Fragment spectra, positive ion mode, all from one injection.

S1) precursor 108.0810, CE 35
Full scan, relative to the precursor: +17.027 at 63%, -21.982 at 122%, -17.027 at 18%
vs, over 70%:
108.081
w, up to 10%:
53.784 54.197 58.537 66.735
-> Ion formula C7H10N+; adduct and structure open. A better scan would help confirm this. Observed at 8.2 min.

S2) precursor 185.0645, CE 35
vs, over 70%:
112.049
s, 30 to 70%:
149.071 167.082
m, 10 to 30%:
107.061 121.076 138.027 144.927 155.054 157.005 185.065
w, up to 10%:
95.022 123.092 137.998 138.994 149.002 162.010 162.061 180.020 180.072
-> No confident formula. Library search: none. The spectrum may be mixed. Observed at 8.3 min.

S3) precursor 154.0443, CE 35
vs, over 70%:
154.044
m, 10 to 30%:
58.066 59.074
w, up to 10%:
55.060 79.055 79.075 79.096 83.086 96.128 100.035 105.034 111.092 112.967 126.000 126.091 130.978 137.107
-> No confident formula. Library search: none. Observed at 8.4 min.

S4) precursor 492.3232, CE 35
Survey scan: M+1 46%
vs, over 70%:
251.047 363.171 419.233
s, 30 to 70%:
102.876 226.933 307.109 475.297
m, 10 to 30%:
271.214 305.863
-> Ion formula C28H47NO4P+; adduct and structure open. A better scan would help confirm this. Observed at 8.8 min.

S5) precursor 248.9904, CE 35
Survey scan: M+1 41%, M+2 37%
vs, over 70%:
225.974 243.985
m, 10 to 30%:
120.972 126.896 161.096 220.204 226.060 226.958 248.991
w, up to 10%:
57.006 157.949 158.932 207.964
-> Reads as inorganic or metal-containing ion. Observed at 8.9 min.

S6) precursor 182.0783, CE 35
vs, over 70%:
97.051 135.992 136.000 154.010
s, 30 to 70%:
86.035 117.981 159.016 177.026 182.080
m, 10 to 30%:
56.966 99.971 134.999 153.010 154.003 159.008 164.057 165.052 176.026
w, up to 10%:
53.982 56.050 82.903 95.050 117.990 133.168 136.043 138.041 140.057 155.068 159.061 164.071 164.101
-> Likely magnesium adduct ion: MgC6H12N3O2+. The spectrum may be mixed. Observed at 8.9 min.

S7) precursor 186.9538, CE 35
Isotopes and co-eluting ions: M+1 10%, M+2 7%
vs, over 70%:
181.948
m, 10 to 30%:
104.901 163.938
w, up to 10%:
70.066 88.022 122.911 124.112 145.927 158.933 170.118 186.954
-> Reads as inorganic or metal-containing ion. Observed at 9.0 min.

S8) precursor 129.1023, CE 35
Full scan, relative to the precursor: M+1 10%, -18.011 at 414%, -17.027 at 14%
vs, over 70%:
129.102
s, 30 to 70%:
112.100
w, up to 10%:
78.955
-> Ion formula C6H13N2O+; adduct and structure open. A better scan would help confirm this. Observed at 9.1 min.

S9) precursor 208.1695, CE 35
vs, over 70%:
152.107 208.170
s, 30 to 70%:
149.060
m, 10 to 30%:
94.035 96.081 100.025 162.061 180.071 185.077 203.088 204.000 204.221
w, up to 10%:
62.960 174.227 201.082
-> Tentative composition C13H22NO+. Observed at 9.1 min.

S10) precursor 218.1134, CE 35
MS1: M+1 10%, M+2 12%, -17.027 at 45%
vs, over 70%:
130.050 [C5H8NO3+ loss of C3H8N2O] 147.076 [C5H11N2O3+ loss of C3H5NO]
s, 30 to 70%:
218.114 [C8H16N3O4+ precursor]
m, 10 to 30%:
70.066 [C4H8N+] 84.045 [C4H6NO+] 89.072 [C3H9N2O+] 159.077 [C6H11N2O3+ loss of C2H5NO] 184.061 201.087 [C8H13N2O4+ loss of NH3]
w, up to 10%:
56.973 87.088 159.033 183.076 [C8H11N2O3+ loss of H2O + NH3] 190.776 212.893
-> Tentatively Alanyl-l-glutamine, CC(N)C(=O)NC(CCC(N)=O)C(=O)O or a related isomer (C8H15N3O4, [M+H]+). Observed at 9.4 min.
Structure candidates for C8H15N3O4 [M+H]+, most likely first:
  Alanyl-l-glutamine, CC(N)C(=O)NC(CCC(N)=O)C(=O)O: 0.64
  not listed: 0.36

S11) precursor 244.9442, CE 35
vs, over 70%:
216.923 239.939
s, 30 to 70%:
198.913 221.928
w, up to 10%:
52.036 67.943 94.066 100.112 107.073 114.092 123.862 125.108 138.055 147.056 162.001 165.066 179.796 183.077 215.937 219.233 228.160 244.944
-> Reads as inorganic or metal-containing ion. The spectrum may be mixed. Observed at 9.6 min.

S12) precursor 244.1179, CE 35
vs, over 70%:
226.108 [C11H16NO4+ loss of H2O]
s, 30 to 70%:
120.879 197.926 198.113 [C10H16NO3+ loss of CH2O2] 226.180
m, 10 to 30%:
70.066 [C4H8N+] 72.081 [C4H10N+] 215.926 215.936 238.942
w, up to 10%:
85.118 115.087 123.018 136.023 142.050 [C6H8NO3+] 197.986 227.103
-> Tentative composition C11H18NO5+. The spectrum may be mixed. Observed at 9.7 min.

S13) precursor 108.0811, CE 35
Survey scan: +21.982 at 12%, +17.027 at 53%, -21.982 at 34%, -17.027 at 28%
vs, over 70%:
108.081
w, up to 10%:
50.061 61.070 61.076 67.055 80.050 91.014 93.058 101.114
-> Tentative composition C7H10N+. The call may need more than this one scan. Observed at 9.8 min.

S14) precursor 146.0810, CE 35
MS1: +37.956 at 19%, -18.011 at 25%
vs, over 70%:
100.076 [C5H10NO+ loss of CH2O2]
s, 30 to 70%:
146.081 [C6H12NO3+ precursor]
m, 10 to 30%:
60.082 [C3H10N+ loss of C3H2O3] 87.045 [C4H7O2+ loss of C2H5NO] 99.077 99.083 100.080 101.083 102.059
w, up to 10%:
51.982 85.972 124.929
-> C6H12NO3+; most likely C6H11NO3 as [M+H]+. No structure assigned. Observed at 9.9 min.
Structure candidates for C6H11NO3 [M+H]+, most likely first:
  N-(2-Carboxymethyl)-morpholine, O=C(O)CN1CCOCC1: 0.20
  O=C(O)C1CCC(O)CN1: 0.06
  not listed: 0.74

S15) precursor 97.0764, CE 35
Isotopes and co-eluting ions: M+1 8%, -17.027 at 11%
vs, over 70%:
97.076 [C5H9N2+ precursor]
m, 10 to 30%:
68.050 [C4H6N+ loss of CH3N]
w, up to 10%:
56.050 [C3H6N+ loss of C2H3N] 56.966 69.045 [C3H5N2+ loss of C2H4] 70.066 [C4H8N+ loss of HCN] 90.869
-> Tentative composition C5H9N2+. Observed at 9.9 min.

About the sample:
Instrument: Q Exactive
Sample metadata: dose: 90 nM; method: HILIC positive mode DDA; setting: Puget Sound seawater, 8 m depth, summer; material: marine particulate matter on filter; latitude and longitude as deposited: 48.15 N, 123.01 W; time: 6 hours; treatment: 13C7,15N-labelled homarine
Project: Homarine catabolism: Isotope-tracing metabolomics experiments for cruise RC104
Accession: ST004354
